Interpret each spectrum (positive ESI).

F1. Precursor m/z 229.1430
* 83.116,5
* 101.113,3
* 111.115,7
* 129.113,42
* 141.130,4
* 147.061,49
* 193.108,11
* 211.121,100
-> The ion is C12H21O4+. This scan alone may not settle the call. Some main peaks are unassigned, so the spectrum may be mixed. tR 7.6 min.

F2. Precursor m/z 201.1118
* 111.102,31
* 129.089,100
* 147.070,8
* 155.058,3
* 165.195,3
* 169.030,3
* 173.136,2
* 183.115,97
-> Best ion formula, uncertain: C10H17O4+. This scan alone may not settle the call. Some main peaks are unassigned, so the spectrum may be mixed. tR 7.6 min.

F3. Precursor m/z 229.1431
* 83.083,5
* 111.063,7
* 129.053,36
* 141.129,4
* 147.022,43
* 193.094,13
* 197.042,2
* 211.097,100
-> Best ion formula, uncertain: C12H21O4+. This scan alone may not settle the call. Some main peaks are unassigned, so the spectrum may be mixed. tR 7.6 min.

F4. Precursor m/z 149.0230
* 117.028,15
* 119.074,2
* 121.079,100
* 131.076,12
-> Best ion formula, uncertain: C8H5O3+. This scan alone may not settle the call. Some main peaks are unassigned, so the spectrum may be mixed. tR 7.6 min.

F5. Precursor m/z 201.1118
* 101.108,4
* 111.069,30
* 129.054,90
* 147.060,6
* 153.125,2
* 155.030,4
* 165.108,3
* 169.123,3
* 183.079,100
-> Best ion formula, uncertain: C10H17O4+. This scan alone may not settle the call. Some main peaks are unassigned, so the spectrum may be mixed. tR 7.6 min.

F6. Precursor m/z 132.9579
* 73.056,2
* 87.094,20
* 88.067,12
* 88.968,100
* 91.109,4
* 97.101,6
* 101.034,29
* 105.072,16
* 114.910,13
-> Likely inorganic or metal-containing ion. This scan alone may not settle the call. tR 7.6 min.

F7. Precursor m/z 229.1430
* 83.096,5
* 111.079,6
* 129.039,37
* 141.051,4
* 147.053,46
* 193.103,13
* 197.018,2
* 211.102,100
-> The ion is C12H21O4+. This scan alone may not settle the call. Some main peaks are unassigned, so the spectrum may be mixed. tR 7.7 min.

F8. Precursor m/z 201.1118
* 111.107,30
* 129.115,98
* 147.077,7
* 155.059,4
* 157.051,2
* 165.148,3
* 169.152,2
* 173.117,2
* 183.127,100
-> Best ion formula, uncertain: C10H17O4+. This scan alone may not settle the call. Some main peaks are unassigned, so the spectrum may be mixed. tR 7.7 min.

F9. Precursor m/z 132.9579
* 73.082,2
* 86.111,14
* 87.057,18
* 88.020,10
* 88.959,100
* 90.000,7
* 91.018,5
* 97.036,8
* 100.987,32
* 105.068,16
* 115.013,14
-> Likely inorganic or metal-containing ion. This scan alone may not settle the call. tR 7.7 min.

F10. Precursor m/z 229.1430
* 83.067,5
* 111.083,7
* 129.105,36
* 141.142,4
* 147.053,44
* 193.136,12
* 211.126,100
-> Best ion formula, uncertain: C12H21O4+. This scan alone may not settle the call. Some main peaks are unassigned, so the spectrum may be mixed. tR 7.7 min.

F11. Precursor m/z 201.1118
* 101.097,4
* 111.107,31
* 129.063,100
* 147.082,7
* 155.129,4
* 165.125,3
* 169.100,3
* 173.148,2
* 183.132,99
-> Best ion formula, uncertain: C10H17O4+. This scan alone may not settle the call. Some main peaks are unassigned, so the spectrum may be mixed. tR 7.7 min.

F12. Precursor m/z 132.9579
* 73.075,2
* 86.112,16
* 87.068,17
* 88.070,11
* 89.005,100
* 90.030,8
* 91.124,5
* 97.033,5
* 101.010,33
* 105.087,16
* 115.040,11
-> Likely inorganic or metal-containing ion. This scan alone may not settle the call. tR 7.7 min.

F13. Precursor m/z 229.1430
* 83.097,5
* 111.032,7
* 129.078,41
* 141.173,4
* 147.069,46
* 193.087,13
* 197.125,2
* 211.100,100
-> Best ion formula, uncertain: C12H21O4+. This scan alone may not settle the call. Some main peaks are unassigned, so the spectrum may be mixed. tR 7.7 min.

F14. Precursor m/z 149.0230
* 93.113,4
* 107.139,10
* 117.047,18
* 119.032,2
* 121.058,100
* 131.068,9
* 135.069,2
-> Best ion formula, uncertain: C8H5O3+. This scan alone may not settle the call. Some main peaks are unassigned, so the spectrum may be mixed. tR 7.7 min.

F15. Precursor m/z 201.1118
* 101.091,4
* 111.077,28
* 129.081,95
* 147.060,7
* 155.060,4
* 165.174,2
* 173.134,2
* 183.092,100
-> Best ion formula, uncertain: C10H17O4+. This scan alone may not settle the call. Some main peaks are unassigned, so the spectrum may be mixed. tR 7.7 min.

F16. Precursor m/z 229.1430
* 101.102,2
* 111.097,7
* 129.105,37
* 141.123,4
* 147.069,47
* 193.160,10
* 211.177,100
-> The ion is C12H21O4+. This scan alone may not settle the call. Some main peaks are unassigned, so the spectrum may be mixed. tR 7.7 min.

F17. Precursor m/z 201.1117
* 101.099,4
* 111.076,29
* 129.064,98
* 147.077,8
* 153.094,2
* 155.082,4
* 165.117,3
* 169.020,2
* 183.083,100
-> Best ion formula, uncertain: C10H17O4+. This scan alone may not settle the call. Some main peaks are unassigned, so the spectrum may be mixed. tR 7.7 min.

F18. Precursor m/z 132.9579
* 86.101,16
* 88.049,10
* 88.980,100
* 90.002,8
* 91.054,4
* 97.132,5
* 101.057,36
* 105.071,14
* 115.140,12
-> Likely inorganic or metal-containing ion. This scan alone may not settle the call. tR 7.7 min.

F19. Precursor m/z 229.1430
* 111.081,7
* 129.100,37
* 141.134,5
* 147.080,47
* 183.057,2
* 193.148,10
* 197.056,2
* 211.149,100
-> Best ion formula, uncertain: C12H21O4+. This scan alone may not settle the call. Some main peaks are unassigned, so the spectrum may be mixed. tR 7.7 min.

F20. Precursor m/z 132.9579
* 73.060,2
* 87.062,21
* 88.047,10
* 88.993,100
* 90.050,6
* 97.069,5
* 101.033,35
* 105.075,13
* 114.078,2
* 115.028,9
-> Likely inorganic or metal-containing ion. This scan alone may not settle the call. tR 7.7 min.

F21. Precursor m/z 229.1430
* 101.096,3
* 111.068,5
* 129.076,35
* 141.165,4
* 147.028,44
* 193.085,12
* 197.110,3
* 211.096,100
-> The ion is C12H21O4+. This scan alone may not settle the call. Some main peaks are unassigned, so the spectrum may be mixed. tR 7.7 min.

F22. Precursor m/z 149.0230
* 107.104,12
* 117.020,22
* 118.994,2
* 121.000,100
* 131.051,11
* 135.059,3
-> Best ion formula, uncertain: C8H5O3+. This scan alone may not settle the call. Some main peaks are unassigned, so the spectrum may be mixed. tR 7.8 min.

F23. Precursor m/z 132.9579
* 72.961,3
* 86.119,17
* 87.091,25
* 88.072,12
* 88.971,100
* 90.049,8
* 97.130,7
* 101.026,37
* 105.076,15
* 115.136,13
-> Likely inorganic or metal-containing ion. This scan alone may not settle the call. tR 7.8 min.

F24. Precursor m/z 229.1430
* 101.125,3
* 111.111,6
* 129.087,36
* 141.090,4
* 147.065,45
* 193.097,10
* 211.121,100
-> The ion is C12H21O4+. This scan alone may not settle the call. Some main peaks are unassigned, so the spectrum may be mixed. tR 7.8 min.

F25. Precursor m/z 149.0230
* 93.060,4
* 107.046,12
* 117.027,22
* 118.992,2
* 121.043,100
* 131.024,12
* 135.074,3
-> Best ion formula, uncertain: C8H5O3+. This scan alone may not settle the call. Some main peaks are unassigned, so the spectrum may be mixed. tR 7.8 min.

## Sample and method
Organism: Homo sapiens
Acquired on: LTQ Orbitrap Velos (Thermo Scientific)
Study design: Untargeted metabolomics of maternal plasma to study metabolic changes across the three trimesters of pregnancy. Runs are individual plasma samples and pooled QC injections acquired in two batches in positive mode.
Material: maternal plasma
Dataset: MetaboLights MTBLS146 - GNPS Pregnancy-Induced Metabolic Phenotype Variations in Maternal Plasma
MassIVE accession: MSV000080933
